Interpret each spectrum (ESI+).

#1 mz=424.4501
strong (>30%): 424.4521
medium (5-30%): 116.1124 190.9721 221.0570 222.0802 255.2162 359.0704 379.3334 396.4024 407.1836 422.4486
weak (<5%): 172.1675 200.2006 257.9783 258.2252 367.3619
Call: Ion formula probably C28H58NO+. A better scan would help confirm this. RT 9.9 min.

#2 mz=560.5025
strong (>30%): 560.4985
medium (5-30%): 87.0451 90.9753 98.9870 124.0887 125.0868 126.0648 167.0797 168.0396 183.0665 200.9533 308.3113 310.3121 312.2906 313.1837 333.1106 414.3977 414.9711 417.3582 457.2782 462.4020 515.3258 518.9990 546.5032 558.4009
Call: Ion formula probably C36H66NO3+. A better scan would help confirm this. RT 9.9 min.

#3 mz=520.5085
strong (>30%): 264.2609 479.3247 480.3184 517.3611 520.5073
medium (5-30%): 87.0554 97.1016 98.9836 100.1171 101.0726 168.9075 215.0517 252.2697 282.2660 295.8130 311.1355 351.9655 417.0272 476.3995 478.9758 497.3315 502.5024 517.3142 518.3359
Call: Ion formula C34H66NO2+; adduct and structure open. A better scan would help confirm this. Much of the strong signal is not assigned to this ion. RT 9.9 min.

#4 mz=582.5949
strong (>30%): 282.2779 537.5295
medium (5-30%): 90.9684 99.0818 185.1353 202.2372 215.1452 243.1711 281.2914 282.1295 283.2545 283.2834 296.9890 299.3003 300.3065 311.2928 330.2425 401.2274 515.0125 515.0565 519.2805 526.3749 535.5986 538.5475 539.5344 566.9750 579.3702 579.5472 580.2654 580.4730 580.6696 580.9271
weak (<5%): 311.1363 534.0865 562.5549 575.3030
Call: Ion formula probably C36H76N3O2+. A better scan would help confirm this. Much of the strong signal is not assigned to this ion. RT 10.5 min.

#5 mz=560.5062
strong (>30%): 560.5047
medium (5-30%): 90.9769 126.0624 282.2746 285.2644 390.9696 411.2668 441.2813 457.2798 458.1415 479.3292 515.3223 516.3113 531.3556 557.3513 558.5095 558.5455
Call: Ion formula probably C36H66NO3+. A better scan would help confirm this. RT 9.9 min.

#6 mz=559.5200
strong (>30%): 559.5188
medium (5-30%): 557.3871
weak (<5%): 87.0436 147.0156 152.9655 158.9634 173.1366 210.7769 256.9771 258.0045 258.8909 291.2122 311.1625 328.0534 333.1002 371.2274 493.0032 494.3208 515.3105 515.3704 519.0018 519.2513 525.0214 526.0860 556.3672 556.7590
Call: Ion formula probably C34H68N2NaO2+. Another ion of the same compound would help confirm this. RT 10.4 min.

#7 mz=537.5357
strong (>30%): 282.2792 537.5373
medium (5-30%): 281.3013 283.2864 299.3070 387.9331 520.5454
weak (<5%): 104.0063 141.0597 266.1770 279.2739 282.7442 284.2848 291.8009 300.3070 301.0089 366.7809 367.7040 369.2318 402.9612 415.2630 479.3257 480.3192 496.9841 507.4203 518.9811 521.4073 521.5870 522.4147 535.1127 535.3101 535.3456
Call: Tentatively N-[2-(hexadecanoylamino)ethyl]hexadecanamide, CCCCCCCCCCCCCCCC(=O)NCCNC(=O)CCCCCCCCCCCCCCC or a related isomer (C34H68N2O2, [M+H]+). Class: Fatty Acyls. RT 10.4 min.
Assigned peaks: 282.2792: C18H36NO+; 537.5373: C34H69N2O2+ (precursor)
Ranked candidates for C34H68N2O2 [M+H]+: N-[2-(hexadecanoylamino)ethyl]hexadecanamide, CCCCCCCCCCCCCCCC(=O)NCCNC(=O)CCCCCCCCCCCCCCC, p=0.68; not listed, p=0.32

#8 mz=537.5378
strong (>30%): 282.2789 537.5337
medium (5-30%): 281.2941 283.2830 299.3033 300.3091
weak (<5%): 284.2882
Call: Tentatively N-[2-(hexadecanoylamino)ethyl]hexadecanamide, CCCCCCCCCCCCCCCC(=O)NCCNC(=O)CCCCCCCCCCCCCCC or a related isomer (C34H68N2O2, [M+H]+). Class: Fatty Acyls. A better scan would help confirm this. RT 10.4 min.
Assigned peaks: 281.2941: C18H37N2+; 282.2789: C18H36NO+; 299.3033: C18H39N2O+; 537.5337: C34H69N2O2+ (precursor)
Ranked candidates for C34H68N2O2 [M+H]+: N-[2-(hexadecanoylamino)ethyl]hexadecanamide, CCCCCCCCCCCCCCCC(=O)NCCNC(=O)CCCCCCCCCCCCCCC, p=0.53; not listed, p=0.47

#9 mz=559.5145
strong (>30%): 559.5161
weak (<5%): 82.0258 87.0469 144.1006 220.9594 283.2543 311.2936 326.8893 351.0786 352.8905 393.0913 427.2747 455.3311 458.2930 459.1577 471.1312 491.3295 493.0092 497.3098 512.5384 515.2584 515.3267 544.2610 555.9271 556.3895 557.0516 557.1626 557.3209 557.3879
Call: Ion formula probably C34H68N2NaO2+. Another ion of the same compound would help confirm this. RT 10.4 min.

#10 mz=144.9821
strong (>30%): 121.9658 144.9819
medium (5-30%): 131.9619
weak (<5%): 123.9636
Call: Likely inorganic or metal-containing ion. RT 10.3 min.

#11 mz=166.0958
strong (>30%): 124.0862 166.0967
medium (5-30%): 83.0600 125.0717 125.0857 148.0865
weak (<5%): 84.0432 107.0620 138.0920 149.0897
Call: Likely formula C8H11N3O ([M+H]+, ion C8H12N3O+). RT 10.1 min.
Assigned peaks: 83.0600: C4H7N2+ loss of C4H5NO; 84.0432: C4H6NO+ loss of C4H6N2; 124.0862: C6H10N3+ loss of C2H2O; 125.0717: C6H9N2O+ loss of C2H3N; 148.0865: C8H10N3+ loss of H2O; 166.0967: C8H12N3O+ (precursor)
Ranked candidates for C8H11N3O [M+H]+: CC(=O)Nc1ccc(C)c(N)n1 (in silico), p=0.08; CC(=O)Nc1cc(C)cc(N)n1 (in silico), p=0.04; CC(=O)Nc1nc(N)ccc1C (in silico), p=0.03; not listed, p=0.85

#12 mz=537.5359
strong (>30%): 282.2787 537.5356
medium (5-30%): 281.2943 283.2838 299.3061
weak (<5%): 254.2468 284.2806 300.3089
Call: Tentatively N-[2-(hexadecanoylamino)ethyl]hexadecanamide, CCCCCCCCCCCCCCCC(=O)NCCNC(=O)CCCCCCCCCCCCCCC or a related isomer (C34H68N2O2, [M+H]+). Class: Fatty Acyls. RT 10.5 min.
Assigned peaks: 281.2943: C18H37N2+; 282.2787: C18H36NO+; 299.3061: C18H39N2O+; 537.5356: C34H69N2O2+ (precursor)
Ranked candidates for C34H68N2O2 [M+H]+: N-[2-(hexadecanoylamino)ethyl]hexadecanamide, CCCCCCCCCCCCCCCC(=O)NCCNC(=O)CCCCCCCCCCCCCCC, p=0.68; not listed, p=0.32

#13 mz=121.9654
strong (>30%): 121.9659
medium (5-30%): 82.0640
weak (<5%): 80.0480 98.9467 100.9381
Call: Likely inorganic or metal-containing ion. A better scan would help confirm this. RT 10.2 min.

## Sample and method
Organism or sample type: Homo sapiens
Acquired on: maXis
Study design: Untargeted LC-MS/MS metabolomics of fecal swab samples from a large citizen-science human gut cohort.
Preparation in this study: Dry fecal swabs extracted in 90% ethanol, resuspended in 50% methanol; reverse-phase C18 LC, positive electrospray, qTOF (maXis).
Material: feces
Extract: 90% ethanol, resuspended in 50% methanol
Clinical group: unhealthy (not otherwise specified)
Study: AmericanGut3K dataset
